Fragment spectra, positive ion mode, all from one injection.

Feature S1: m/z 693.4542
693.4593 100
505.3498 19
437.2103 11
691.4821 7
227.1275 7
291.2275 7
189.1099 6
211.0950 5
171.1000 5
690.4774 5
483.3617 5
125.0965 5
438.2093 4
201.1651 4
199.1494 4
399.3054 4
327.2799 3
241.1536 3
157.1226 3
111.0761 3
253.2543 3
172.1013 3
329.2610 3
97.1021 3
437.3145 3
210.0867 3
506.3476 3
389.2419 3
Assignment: Small ions: 157.1226 C9H17O2+, 125.0965 C8H13O+. Elutes at 9.6 min.

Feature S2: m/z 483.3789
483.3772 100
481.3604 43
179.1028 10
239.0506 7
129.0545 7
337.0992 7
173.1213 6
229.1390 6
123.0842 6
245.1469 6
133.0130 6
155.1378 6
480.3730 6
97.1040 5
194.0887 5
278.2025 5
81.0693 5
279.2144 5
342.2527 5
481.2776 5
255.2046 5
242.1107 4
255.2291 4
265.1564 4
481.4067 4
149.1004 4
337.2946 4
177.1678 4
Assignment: Best ion formula, uncertain: C30H52NaO3+. This scan alone may not settle the call. Elutes at 9.6 min.

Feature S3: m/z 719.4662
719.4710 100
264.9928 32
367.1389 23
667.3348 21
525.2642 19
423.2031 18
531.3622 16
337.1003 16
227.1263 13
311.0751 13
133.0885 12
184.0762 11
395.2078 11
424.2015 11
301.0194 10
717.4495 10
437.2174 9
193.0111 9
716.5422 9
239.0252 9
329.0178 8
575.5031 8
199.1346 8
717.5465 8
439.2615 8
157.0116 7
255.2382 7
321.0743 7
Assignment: Unassigned. Elutes at 9.6 min.

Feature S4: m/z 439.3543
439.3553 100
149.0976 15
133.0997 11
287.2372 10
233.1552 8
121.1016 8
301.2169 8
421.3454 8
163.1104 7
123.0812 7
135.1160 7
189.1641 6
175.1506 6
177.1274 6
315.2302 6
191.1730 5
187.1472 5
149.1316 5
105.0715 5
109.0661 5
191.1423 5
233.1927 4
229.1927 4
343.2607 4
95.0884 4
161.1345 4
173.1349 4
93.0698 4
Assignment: Best ion formula, uncertain: C30H47O2+. Elutes at 9.6 min.

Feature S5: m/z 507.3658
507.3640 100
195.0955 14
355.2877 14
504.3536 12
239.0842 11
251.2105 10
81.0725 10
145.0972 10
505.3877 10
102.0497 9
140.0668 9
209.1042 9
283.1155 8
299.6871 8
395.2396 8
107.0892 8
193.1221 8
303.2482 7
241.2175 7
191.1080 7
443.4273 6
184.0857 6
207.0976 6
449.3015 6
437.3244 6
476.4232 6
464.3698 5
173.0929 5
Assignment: Best ion formula, uncertain: C30H51O6+. Elutes at 9.6 min.

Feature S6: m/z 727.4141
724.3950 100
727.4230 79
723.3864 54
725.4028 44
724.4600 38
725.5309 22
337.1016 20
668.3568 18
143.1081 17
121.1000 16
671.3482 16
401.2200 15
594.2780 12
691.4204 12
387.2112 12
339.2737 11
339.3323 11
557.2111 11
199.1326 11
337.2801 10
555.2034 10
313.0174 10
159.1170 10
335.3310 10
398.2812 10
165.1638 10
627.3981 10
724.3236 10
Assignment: Small ions: 165.1638 C12H21+, 159.1170 C12H15+. Elutes at 9.7 min.

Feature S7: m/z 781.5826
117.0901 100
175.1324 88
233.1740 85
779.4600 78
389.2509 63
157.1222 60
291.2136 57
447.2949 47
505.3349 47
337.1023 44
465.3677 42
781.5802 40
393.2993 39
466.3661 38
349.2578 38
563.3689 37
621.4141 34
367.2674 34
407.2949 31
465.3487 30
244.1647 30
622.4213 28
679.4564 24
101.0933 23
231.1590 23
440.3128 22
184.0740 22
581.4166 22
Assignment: Small ions: 157.1222 C9H17O2+. Elutes at 9.7 min.

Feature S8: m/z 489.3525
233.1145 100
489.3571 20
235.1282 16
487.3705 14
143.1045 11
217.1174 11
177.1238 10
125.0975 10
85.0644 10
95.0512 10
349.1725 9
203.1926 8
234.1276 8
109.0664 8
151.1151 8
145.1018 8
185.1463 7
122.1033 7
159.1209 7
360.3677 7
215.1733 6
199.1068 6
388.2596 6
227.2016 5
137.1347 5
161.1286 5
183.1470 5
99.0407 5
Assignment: Likely formula C28H50O5 ([M+Na]+, ion C28H50NaO5+). This scan alone may not settle the call. Elutes at 9.7 min.
Annotated peaks: 489.3571 precursor; 233.1145 C12H18NaO3+; 177.1238 C10H18NaO+; 99.0407 C3H8NaO2+; 85.0644 C5H9O+

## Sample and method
Organism or sample type: Homo sapiens
MS platform: maXis
Study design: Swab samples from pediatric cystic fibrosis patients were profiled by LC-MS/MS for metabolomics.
Method: maXis LC-MS/MS
Clinical group: pediatric cystic fibrosis
Data set: Pediatric CF samples
Accession: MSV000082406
